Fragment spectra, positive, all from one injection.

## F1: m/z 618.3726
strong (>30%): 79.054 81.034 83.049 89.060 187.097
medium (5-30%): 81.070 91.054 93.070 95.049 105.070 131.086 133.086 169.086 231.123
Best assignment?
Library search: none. Candidate ion formulas, none certain: C31H53N3NaO8+, score 0.12. By mass alone: 169.086 C9H13O3+, 131.086 C10H11+, 105.070 C8H9+, 95.049 C6H7O+, 93.070 C7H9+, 91.054 C7H7+, 89.060 C4H9O2+, 83.049 C5H7O+, 81.070 C6H9+, 81.034 C5H5O+, 79.054 C6H7+. Commonly read as 91.054 (benzyl or tropylium), 89.060 (polyethylene glycol unit), though other structures fit. It comes off at 3.6 min.

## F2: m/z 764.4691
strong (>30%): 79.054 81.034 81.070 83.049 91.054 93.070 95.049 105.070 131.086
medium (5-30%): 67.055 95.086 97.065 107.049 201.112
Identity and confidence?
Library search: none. No confident formula. By mass alone: 131.086 C10H11+, 107.049 C7H7O+, 105.070 C8H9+, 97.065 C6H9O+, 95.086 C7H11+, 95.049 C6H7O+, 93.070 C7H9+, 91.054 C7H7+, 83.049 C5H7O+, 81.070 C6H9+, 81.034 C5H5O+, 79.054 C6H7+, 67.055 C5H7+. Commonly read as 91.054 (benzyl or tropylium), though other structures fit. It comes off at 4.0 min.

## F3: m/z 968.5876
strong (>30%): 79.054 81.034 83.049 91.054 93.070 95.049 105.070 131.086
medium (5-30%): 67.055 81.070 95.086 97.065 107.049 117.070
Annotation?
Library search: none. No confident formula. By mass alone: 131.086 C10H11+, 117.070 C9H9+, 107.049 C7H7O+, 105.070 C8H9+, 97.065 C6H9O+, 95.086 C7H11+, 95.049 C6H7O+, 93.070 C7H9+, 91.054 C7H7+, 83.049 C5H7O+, 81.070 C6H9+, 81.034 C5H5O+, 79.054 C6H7+, 67.055 C5H7+. Commonly read as 91.054 (benzyl or tropylium), though other structures fit. It comes off at 4.1 min.

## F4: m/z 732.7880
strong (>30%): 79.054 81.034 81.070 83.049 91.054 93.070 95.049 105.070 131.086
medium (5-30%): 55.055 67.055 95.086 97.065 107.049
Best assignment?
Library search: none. No confident formula. By mass alone: 131.086 C10H11+, 107.049 C7H7O+, 105.070 C8H9+, 97.065 C6H9O+, 95.086 C7H11+, 95.049 C6H7O+, 93.070 C7H9+, 91.054 C7H7+, 83.049 C5H7O+, 81.070 C6H9+, 81.034 C5H5O+, 79.054 C6H7+, 67.055 C5H7+, 55.055 C4H7+. Commonly read as 91.054 (benzyl or tropylium), though other structures fit. It comes off at 4.2 min.

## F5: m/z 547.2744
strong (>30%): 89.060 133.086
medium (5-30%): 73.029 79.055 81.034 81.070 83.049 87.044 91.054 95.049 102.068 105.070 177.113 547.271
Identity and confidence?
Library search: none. Candidate ion formulas, none certain: C26H43O12+, score 0.83. The first would be C26H42O12 as [M+H]+. Assuming C26H43O12+: fragments: 105.070 C8H9+, 95.049 C6H7O+, 91.054 C7H7+, 89.060 C4H9O2+, 87.044 C4H7O2+, 83.049 C5H7O+, 81.070 C6H9+, 81.034 C5H5O+, 79.055 C6H7+, 73.029 C3H5O2+. It comes off at 4.4 min.

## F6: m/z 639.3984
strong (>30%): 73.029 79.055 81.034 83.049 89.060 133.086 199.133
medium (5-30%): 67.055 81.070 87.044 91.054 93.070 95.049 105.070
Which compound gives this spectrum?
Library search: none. No confident formula. By mass alone: 105.070 C8H9+, 95.049 C6H7O+, 93.070 C7H9+, 91.054 C7H7+, 89.060 C4H9O2+, 87.044 C4H7O2+, 83.049 C5H7O+, 81.070 C6H9+, 81.034 C5H5O+, 79.055 C6H7+, 73.029 C3H5O2+, 67.055 C5H7+. Commonly read as 91.054 (benzyl or tropylium), 89.060 (polyethylene glycol unit), though other structures fit. It comes off at 4.4 min.

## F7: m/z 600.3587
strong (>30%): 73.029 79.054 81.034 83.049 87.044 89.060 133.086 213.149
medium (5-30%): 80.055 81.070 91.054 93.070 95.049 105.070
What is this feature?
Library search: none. Candidate ion formulas, none certain: C27H54NO13+, score 0.67. The first would be C27H50O13 as [M+NH4]+. Assuming C27H54NO13+: peaks explained: 213.149 C12H21O3+, 105.070 C8H9+, 95.049 C6H7O+, 93.070 C7H9+, 91.054 C7H7+, 89.060 C4H9O2+, 87.044 C4H7O2+, 83.049 C5H7O+, 81.070 C6H9+, 81.034 C5H5O+, 79.054 C6H7+, 73.029 C3H5O2+. It comes off at 4.4 min.

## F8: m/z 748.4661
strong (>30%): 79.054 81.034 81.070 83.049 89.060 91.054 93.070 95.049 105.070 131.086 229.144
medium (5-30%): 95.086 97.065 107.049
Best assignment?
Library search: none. Candidate ion formulas, none certain: C41H66NO11+, score 0.11. By mass alone: 131.086 C10H11+, 107.049 C7H7O+, 105.070 C8H9+, 97.065 C6H9O+, 95.086 C7H11+, 95.049 C6H7O+, 93.070 C7H9+, 91.054 C7H7+, 89.060 C4H9O2+, 83.049 C5H7O+, 81.070 C6H9+, 81.034 C5H5O+, 79.054 C6H7+. Commonly read as 91.054 (benzyl or tropylium), 89.060 (polyethylene glycol unit), though other structures fit. It comes off at 4.4 min.

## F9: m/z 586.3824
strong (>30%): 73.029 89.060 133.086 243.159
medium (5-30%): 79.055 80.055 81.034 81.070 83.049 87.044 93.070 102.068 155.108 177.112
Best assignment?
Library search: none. No confident formula. By mass alone: 93.070 C7H9+, 89.060 C4H9O2+, 87.044 C4H7O2+, 83.049 C5H7O+, 81.070 C6H9+, 81.034 C5H5O+, 79.055 C6H7+, 73.029 C3H5O2+. Commonly read as 89.060 (polyethylene glycol unit), though other structures fit. It comes off at 4.6 min.

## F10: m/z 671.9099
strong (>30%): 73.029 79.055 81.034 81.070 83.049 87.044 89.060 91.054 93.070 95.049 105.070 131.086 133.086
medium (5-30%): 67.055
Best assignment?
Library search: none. No confident formula. By mass alone: 131.086 C10H11+, 105.070 C8H9+, 95.049 C6H7O+, 93.070 C7H9+, 91.054 C7H7+, 89.060 C4H9O2+, 87.044 C4H7O2+, 83.049 C5H7O+, 81.070 C6H9+, 81.034 C5H5O+, 79.055 C6H7+, 73.029 C3H5O2+, 67.055 C5H7+. Commonly read as 91.054 (benzyl or tropylium), 89.060 (polyethylene glycol unit), though other structures fit. It comes off at 4.6 min.

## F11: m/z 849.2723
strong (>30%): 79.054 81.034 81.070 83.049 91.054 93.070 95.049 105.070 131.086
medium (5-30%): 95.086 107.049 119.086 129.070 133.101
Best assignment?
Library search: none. No confident formula. By mass alone: 131.086 C10H11+, 129.070 C10H9+, 119.086 C9H11+, 107.049 C7H7O+, 105.070 C8H9+, 95.086 C7H11+, 95.049 C6H7O+, 93.070 C7H9+, 91.054 C7H7+, 83.049 C5H7O+, 81.070 C6H9+, 81.034 C5H5O+, 79.054 C6H7+. Commonly read as 91.054 (benzyl or tropylium), though other structures fit. It comes off at 4.8 min.

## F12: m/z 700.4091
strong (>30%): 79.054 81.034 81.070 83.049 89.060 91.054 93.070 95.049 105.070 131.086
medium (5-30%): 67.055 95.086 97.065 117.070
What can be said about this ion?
Best ion formula, uncertain: C30H63NNaO15+. Another ion of the same compound would help confirm this. It comes off at 5.0 min.
Fragment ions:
67.055 C5H7+
79.054 C6H7+
81.034 C5H5O+
81.070 C6H9+
83.049 C5H7O+
89.060 C4H9O2+
91.054 C7H7+
93.070 C7H9+
95.049 C6H7O+
95.086 C7H11+
97.065 C6H9O+
105.070 C8H9+
117.070 C9H9+
131.086 C10H11+

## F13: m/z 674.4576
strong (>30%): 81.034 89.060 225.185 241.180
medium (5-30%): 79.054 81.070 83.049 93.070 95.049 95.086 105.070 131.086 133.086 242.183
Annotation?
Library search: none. Candidate ion formulas, none certain: C34H64N3O10+, score 0.13. By mass alone: 131.086 C10H11+, 105.070 C8H9+, 95.086 C7H11+, 95.049 C6H7O+, 93.070 C7H9+, 89.060 C4H9O2+, 83.049 C5H7O+, 81.070 C6H9+, 81.034 C5H5O+, 79.054 C6H7+. Commonly read as 89.060 (polyethylene glycol unit), though other structures fit. It comes off at 5.0 min.

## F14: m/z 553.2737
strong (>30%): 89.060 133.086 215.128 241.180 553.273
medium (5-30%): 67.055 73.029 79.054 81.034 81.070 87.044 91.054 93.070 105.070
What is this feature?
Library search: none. No confident formula. By mass alone: 105.070 C8H9+, 93.070 C7H9+, 91.054 C7H7+, 89.060 C4H9O2+, 87.044 C4H7O2+, 81.070 C6H9+, 81.034 C5H5O+, 79.054 C6H7+, 73.029 C3H5O2+, 67.055 C5H7+. Commonly read as 91.054 (benzyl or tropylium), 89.060 (polyethylene glycol unit), though other structures fit. It comes off at 5.1 min.

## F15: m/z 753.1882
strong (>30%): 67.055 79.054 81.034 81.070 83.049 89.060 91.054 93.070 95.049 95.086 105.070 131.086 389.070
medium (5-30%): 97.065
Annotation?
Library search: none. No confident formula. By mass alone: 131.086 C10H11+, 105.070 C8H9+, 97.065 C6H9O+, 95.086 C7H11+, 95.049 C6H7O+, 93.070 C7H9+, 91.054 C7H7+, 89.060 C4H9O2+, 83.049 C5H7O+, 81.070 C6H9+, 81.034 C5H5O+, 79.054 C6H7+, 67.055 C5H7+. Commonly read as 91.054 (benzyl or tropylium), 89.060 (polyethylene glycol unit), though other structures fit. It comes off at 5.2 min.

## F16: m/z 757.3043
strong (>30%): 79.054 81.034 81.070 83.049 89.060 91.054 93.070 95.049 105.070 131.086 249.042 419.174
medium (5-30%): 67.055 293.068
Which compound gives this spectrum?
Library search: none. No confident formula. By mass alone: 131.086 C10H11+, 105.070 C8H9+, 95.049 C6H7O+, 93.070 C7H9+, 91.054 C7H7+, 89.060 C4H9O2+, 83.049 C5H7O+, 81.070 C6H9+, 81.034 C5H5O+, 79.054 C6H7+, 67.055 C5H7+. Commonly read as 91.054 (benzyl or tropylium), 89.060 (polyethylene glycol unit), though other structures fit. It comes off at 5.2 min.

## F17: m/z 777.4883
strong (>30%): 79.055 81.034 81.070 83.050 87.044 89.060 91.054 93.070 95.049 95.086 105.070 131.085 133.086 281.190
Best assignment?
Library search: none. No confident formula. By mass alone: 131.085 C10H11+, 105.070 C8H9+, 95.086 C7H11+, 95.049 C6H7O+, 93.070 C7H9+, 91.054 C7H7+, 89.060 C4H9O2+, 87.044 C4H7O2+, 83.050 C5H7O+, 81.070 C6H9+, 81.034 C5H5O+, 79.055 C6H7+. Commonly read as 91.054 (benzyl or tropylium), 89.060 (polyethylene glycol unit), though other structures fit. It comes off at 5.7 min.

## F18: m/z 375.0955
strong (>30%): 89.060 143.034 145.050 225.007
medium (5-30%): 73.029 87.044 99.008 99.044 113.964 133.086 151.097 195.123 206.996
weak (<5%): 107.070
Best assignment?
Likely formula C12H22O11S ([M+H]+, ion C12H23O11S+). It comes off at 5.7 min.
Candidates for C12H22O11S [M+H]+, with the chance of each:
O=C(O)CC(C(=O)OCCOCCOCCOCCO)S(=O)(=O)O (in silico) (12%)
O=C(CC(C(=O)O)S(=O)(=O)O)OCCOCCOCCOCCO (in silico) (3%)
not listed (85%)
Fragment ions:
73.029 C3H5O2+
87.044 C4H7O2+
89.060 C4H9O2+
99.008 C4H3O3+
99.044 C5H7O2+
107.070 C4H11O3+
143.034 C6H7O4+
145.050 C6H9O4+
151.097 C6H15O4+
195.123 C8H19O5+
225.007 C6H9O7S+

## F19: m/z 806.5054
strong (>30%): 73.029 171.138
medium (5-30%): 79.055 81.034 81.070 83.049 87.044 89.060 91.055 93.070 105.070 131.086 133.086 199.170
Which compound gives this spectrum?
Best ion formula, uncertain: C44H72NO12+. It comes off at 5.8 min.
Fragment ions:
73.029 C3H5O2+
79.055 C6H7+
81.034 C5H5O+
81.070 C6H9+
83.049 C5H7O+
87.044 C4H7O2+
91.055 C7H7+
93.070 C7H9+
105.070 C8H9+
131.086 C10H11+
171.138 C10H19O2+
199.170 C12H23O2+

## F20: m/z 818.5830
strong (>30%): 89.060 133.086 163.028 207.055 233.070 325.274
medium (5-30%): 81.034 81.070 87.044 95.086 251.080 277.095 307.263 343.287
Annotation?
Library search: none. No confident formula. By mass alone: 95.086 C7H11+, 89.060 C4H9O2+, 87.044 C4H7O2+, 81.070 C6H9+, 81.034 C5H5O+. Commonly read as 89.060 (polyethylene glycol unit), though other structures fit. It comes off at 5.9 min.

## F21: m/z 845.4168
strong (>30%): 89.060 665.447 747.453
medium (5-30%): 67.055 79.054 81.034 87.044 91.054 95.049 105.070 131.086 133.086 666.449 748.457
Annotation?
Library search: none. No confident formula. By mass alone: 131.086 C10H11+, 105.070 C8H9+, 95.049 C6H7O+, 91.054 C7H7+, 89.060 C4H9O2+, 87.044 C4H7O2+, 81.034 C5H5O+, 79.054 C6H7+, 67.055 C5H7+. Commonly read as 91.054 (benzyl or tropylium), 89.060 (polyethylene glycol unit), though other structures fit. It comes off at 6.0 min.

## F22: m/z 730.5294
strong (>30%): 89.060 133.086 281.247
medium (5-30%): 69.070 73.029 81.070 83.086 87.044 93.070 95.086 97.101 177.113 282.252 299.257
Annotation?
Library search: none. Candidate ion formulas, none certain: C40H76NO8S+, score 0.40. By mass alone: 97.101 C7H13+, 95.086 C7H11+, 93.070 C7H9+, 89.060 C4H9O2+, 87.044 C4H7O2+, 83.086 C6H11+, 81.070 C6H9+, 73.029 C3H5O2+, 69.070 C5H9+. Commonly read as 89.060 (polyethylene glycol unit), though other structures fit. It comes off at 6.2 min.

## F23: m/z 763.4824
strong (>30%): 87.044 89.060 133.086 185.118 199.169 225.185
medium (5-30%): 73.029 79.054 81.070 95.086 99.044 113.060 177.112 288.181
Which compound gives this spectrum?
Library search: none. No confident formula. By mass alone: 113.060 C6H9O2+, 99.044 C5H7O2+, 95.086 C7H11+, 89.060 C4H9O2+, 87.044 C4H7O2+, 81.070 C6H9+, 79.054 C6H7+, 73.029 C3H5O2+. Commonly read as 89.060 (polyethylene glycol unit), though other structures fit. It comes off at 6.2 min.

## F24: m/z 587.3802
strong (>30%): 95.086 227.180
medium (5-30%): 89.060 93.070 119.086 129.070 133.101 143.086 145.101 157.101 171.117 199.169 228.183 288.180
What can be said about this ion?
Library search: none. Candidate ion formulas, none certain: C31H55O10+, score 0.43; C32H51N4O6+, score 0.10. By mass alone: 171.117 C13H15+, 157.101 C12H13+, 145.101 C11H13+, 143.086 C11H11+, 129.070 C10H9+, 119.086 C9H11+, 95.086 C7H11+, 93.070 C7H9+, 89.060 C4H9O2+. Commonly read as 89.060 (polyethylene glycol unit), though other structures fit. It comes off at 6.2 min.

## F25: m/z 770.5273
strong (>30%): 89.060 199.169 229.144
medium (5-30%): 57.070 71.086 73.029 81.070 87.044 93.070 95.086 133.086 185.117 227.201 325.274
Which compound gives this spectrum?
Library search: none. No confident formula. By mass alone: 95.086 C7H11+, 93.070 C7H9+, 89.060 C4H9O2+, 87.044 C4H7O2+, 81.070 C6H9+, 73.029 C3H5O2+, 71.086 C5H11+, 57.070 C4H9+. Commonly read as 89.060 (polyethylene glycol unit), though other structures fit. It comes off at 7.1 min.

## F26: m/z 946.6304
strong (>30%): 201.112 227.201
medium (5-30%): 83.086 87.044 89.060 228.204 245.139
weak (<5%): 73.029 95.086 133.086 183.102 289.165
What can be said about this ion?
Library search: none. No confident formula. By mass alone: 89.060 C4H9O2+, 87.044 C4H7O2+, 83.086 C6H11+. It comes off at 7.3 min.

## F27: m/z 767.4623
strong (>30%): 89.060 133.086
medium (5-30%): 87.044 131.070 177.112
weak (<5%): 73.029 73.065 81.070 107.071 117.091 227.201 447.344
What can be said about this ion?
[M+H]+ of C34H70O18; best candidate, uncertain: HO-PEG17-OH, OCCOCCOCCOCCOCCOCCOCCOCCOCCOCCOCCOCCOCCOCCOCCOCCOCCO. Class: Organooxygen compounds. It comes off at 7.3 min.
Candidates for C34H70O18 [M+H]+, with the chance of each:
HO-PEG17-OH, OCCOCCOCCOCCOCCOCCOCCOCCOCCOCCOCCOCCOCCOCCOCCOCCOCCO (50%)
not listed (50%)
Fragment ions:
73.029 C3H5O2+
87.044 C4H7O2+
89.060 C4H9O2+
131.070 C6H11O3+

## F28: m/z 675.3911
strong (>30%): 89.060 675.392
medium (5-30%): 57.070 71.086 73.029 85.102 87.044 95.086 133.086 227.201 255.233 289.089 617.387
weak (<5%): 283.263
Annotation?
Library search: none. Candidate ion formulas, none certain: C29H59N2O15+, score 0.11. By mass alone: 95.086 C7H11+, 89.060 C4H9O2+, 87.044 C4H7O2+, 85.102 C6H13+, 73.029 C3H5O2+, 71.086 C5H11+, 57.070 C4H9+. Commonly read as 89.060 (polyethylene glycol unit), though other structures fit. It comes off at 7.5 min.

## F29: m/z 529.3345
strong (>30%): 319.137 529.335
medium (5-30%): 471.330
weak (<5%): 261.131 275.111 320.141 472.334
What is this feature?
Likely formula C26H50O9 ([M+Na]+, ion C26H50NaO9+). This scan alone may not settle the call. It comes off at 7.5 min.
Candidates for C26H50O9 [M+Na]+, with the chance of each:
CCCCCCCCCCCCCC(=O)OCCOCCOCCOCCOCCOCC(=O)O (in silico) (17%)
not listed (83%)
Fragment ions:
261.131 C10H22NaO6+
319.137 C12H24NaO8+
529.335 C26H50NaO9+ precursor

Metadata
Acquired on: Q Exactive
Study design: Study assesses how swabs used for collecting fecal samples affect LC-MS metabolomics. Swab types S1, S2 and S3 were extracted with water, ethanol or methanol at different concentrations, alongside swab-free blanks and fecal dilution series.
Method: C18 RP-UHPLC Q Exactive positive
Run type: blank
Project: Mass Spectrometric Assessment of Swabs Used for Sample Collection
